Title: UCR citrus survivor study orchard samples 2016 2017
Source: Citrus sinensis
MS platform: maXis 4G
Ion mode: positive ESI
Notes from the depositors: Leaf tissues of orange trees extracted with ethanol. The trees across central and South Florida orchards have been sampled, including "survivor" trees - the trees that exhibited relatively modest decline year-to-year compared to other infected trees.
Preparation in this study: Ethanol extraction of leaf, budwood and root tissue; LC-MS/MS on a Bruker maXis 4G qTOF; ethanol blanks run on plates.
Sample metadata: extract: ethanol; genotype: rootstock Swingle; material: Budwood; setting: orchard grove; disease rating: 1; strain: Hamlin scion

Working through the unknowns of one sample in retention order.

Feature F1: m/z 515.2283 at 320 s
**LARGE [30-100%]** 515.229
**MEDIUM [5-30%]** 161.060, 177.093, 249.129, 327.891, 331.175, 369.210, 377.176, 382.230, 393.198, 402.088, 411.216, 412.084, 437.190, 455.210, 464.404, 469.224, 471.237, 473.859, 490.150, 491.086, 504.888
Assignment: Tentative composition C28H35O9+.

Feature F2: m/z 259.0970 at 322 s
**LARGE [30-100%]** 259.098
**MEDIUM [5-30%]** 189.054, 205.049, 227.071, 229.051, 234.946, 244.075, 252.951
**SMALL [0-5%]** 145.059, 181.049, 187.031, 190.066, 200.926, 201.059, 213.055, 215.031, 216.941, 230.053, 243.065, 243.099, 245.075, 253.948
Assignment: Tentatively Xanthoxyletin, COc1c2c(cc3oc(=O)ccc13)OC(C)(C)C=C2 or a related isomer (C15H14O4, [M+H]+). Confidence 0.69.
Peaks: 259.098: C15H15O4+ precursor; 243.065: C14H11O4+ loss of CH4; 229.051: C13H9O4+ loss of C2H6; 227.071: C14H11O3+ loss of CH4O; 213.055: C13H9O3+ loss of C2H6O; 205.049: C11H9O4+ loss of C4H6; 189.054: C11H9O3+ loss of C4H6O; 181.049: C9H9O4+ loss of C6H6
Candidates for C15H14O4 [M+H]+, with the chance of each: Xanthoxyletin, COc1c2c(cc3oc(=O)ccc13)OC(C)(C)C=C2: 0.15; 4-methoxy-8,8-dimethylpyrano[2,3-f]chromen-2-one, COc1cc(=O)oc2c3c(ccc12)OC(C)(C)C=C3: 0.11; 5-Methoxyseselin, COc1cc2c(c3oc(=O)ccc13)C=CC(C)(C)O2: 0.08; Alloxanthoxyletin, COc1cc2oc(=O)ccc2c2c1C=CC(C)(C)O2: 0.07; something else: 0.59

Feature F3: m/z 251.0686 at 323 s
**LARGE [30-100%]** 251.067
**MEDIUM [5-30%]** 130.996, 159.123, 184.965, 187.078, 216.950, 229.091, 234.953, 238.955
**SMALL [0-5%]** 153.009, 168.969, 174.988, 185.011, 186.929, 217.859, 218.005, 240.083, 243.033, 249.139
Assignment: Tentative composition C14H12NaO3+. A better scan would help confirm this.

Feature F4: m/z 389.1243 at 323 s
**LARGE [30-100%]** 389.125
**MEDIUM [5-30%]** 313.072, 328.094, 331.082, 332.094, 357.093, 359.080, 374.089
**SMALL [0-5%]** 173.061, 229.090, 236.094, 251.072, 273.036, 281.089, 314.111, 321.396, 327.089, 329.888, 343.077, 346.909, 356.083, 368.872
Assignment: Tentative composition C20H21O8+. A better scan would help confirm this.

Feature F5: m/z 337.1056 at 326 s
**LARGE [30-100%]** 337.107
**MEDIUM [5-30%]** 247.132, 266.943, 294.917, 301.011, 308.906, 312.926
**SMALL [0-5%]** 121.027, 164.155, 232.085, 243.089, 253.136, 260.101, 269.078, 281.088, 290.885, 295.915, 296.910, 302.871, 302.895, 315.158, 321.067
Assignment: Tentative composition C18H18NaO5+. This ion alone may not settle the call.

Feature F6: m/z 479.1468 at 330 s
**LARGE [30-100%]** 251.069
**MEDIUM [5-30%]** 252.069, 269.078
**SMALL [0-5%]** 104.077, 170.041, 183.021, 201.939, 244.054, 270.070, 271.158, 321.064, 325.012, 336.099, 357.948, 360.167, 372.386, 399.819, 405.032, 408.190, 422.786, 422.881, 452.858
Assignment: Tentative composition C28H24NaO6+. A better scan would help confirm this. Confidence 0.90.
Peaks: 269.078: C14H14NaO4+

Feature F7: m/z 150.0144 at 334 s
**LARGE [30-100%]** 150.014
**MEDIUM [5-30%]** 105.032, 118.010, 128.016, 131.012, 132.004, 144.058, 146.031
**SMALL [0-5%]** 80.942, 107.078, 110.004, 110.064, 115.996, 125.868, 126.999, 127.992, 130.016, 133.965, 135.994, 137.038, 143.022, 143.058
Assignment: Neutral losses: H2O to 132.004. Formula: undetermined. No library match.

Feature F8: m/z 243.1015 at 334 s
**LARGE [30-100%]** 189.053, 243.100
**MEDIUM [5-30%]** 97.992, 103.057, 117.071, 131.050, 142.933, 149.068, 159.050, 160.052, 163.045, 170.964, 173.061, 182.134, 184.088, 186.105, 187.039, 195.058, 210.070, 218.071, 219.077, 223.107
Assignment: Ion formula C15H15O3+; adduct and structure open.

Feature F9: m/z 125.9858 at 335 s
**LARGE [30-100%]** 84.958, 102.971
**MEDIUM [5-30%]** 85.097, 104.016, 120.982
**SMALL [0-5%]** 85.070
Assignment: Probably not a sample metabolite as such: calcium adduct ion, CaC3H4NO2+. Confidence 0.65.

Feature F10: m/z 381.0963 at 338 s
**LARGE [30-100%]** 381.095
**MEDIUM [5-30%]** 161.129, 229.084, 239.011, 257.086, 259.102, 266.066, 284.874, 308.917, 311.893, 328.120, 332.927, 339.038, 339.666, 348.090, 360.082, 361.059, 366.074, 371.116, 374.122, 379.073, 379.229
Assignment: Tentative composition C19H18NaO7+. A better scan would help confirm this.

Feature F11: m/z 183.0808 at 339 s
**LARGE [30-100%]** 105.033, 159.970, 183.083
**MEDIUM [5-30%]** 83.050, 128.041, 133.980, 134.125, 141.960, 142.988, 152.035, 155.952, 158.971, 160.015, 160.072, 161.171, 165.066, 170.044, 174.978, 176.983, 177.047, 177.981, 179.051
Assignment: Neutral losses: C6H6 to 105.033. Small ions: 83.050 C5H7O+. Formula: undetermined. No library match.

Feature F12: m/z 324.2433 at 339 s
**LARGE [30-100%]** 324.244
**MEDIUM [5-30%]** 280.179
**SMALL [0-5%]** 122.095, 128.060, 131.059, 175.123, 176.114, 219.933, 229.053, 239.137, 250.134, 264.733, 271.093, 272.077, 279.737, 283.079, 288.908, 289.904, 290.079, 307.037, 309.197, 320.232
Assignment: [M+H]+ of C21H29N3, probably 4-[4-(diethylamino)benzenecarboximidoyl]-N,N-diethylaniline, CCN(CC)c1ccc(C(=N)c2ccc(N(CC)CC)cc2)cc1.

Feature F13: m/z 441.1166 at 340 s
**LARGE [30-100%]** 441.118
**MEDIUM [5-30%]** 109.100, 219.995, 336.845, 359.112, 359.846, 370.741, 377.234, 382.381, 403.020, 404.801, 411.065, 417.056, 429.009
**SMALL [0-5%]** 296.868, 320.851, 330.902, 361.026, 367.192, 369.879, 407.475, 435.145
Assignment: Ion formula C21H22NaO9+; adduct and structure open. A better scan would help confirm this.

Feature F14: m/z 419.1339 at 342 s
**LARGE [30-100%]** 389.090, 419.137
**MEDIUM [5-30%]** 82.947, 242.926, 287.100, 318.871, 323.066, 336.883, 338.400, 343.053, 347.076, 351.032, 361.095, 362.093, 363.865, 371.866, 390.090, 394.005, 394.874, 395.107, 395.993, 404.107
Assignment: Tentative composition C21H23O9+.

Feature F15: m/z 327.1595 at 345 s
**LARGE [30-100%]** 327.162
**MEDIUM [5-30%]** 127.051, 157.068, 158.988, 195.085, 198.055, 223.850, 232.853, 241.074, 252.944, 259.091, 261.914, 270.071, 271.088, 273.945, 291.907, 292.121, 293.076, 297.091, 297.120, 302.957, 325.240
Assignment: Ion formula C20H23O4+; adduct and structure open. A better scan would help confirm this.

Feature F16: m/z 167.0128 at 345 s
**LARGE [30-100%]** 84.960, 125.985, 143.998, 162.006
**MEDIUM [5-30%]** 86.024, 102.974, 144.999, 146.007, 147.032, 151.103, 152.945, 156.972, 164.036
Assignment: Probably not a sample metabolite as such: calcium adduct ion, CaC5H7N2O2+. A better scan would help confirm this. Confidence 0.84.

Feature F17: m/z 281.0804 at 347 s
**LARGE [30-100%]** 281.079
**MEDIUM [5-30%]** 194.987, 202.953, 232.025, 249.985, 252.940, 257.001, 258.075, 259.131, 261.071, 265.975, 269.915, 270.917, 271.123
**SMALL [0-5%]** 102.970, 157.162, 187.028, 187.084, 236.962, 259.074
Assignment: Tentative composition C15H14NaO4+. A better scan would help confirm this.

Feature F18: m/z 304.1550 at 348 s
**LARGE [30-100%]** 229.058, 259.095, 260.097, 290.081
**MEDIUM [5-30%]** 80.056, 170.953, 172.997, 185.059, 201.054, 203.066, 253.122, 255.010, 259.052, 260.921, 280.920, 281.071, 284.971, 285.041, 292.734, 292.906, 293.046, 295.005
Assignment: Tentative composition C17H22NO4+. A better scan would help confirm this. Some main peaks are unassigned, so the spectrum may be mixed.

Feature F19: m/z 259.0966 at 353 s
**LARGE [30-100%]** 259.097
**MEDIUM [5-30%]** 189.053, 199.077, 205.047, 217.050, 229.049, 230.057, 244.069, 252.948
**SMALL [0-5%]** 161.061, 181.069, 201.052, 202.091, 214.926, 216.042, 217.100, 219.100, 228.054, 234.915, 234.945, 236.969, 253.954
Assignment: Ion formula C15H15O4+; adduct and structure open.

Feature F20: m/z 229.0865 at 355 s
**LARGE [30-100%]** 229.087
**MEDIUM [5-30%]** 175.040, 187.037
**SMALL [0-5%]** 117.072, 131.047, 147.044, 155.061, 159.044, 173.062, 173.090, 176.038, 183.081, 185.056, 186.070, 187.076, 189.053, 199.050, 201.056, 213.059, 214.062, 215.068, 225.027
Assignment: Ion C14H13O3+, likely [M+H]+ of C14H12O3; structure open. Class: Coumarins and derivatives. A better scan would help confirm this. Confidence 0.80.
Peaks: 229.087: C14H13O3+ precursor; 201.056: C12H9O3+ loss of C2H4; 189.053: C11H9O3+ loss of C3H4; 187.076: C12H11O2+ loss of C2H2O; 183.081: C13H11O+ loss of CH2O2; 175.040: C10H7O3+ loss of C4H6; 159.044: C10H7O2+ loss of C4H6O; 147.044: C9H7O2+ loss of C5H6O
Candidates for C14H12O3 [M+H]+, with the chance of each: Seselin, CC1(C)C=Cc2c(ccc3ccc(=O)oc23)O1: 0.08; angenomalin, C=C(C)C1Cc2c(ccc3ccc(=O)oc23)O1: 0.07; something else: 0.85

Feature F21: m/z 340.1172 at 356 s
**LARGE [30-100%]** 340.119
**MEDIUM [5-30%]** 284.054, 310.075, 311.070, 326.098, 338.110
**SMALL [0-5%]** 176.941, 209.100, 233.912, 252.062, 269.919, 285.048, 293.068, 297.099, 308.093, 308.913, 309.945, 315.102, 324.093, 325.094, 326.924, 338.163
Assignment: Tentative composition C19H18NO5+. A better scan would help confirm this.

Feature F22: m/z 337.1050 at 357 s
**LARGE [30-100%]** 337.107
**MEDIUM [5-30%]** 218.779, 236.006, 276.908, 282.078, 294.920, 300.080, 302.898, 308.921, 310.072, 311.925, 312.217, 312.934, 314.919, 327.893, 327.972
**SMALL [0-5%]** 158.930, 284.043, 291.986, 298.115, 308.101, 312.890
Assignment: Ion formula C18H18NaO5+; adduct and structure open. This ion alone may not settle the call.
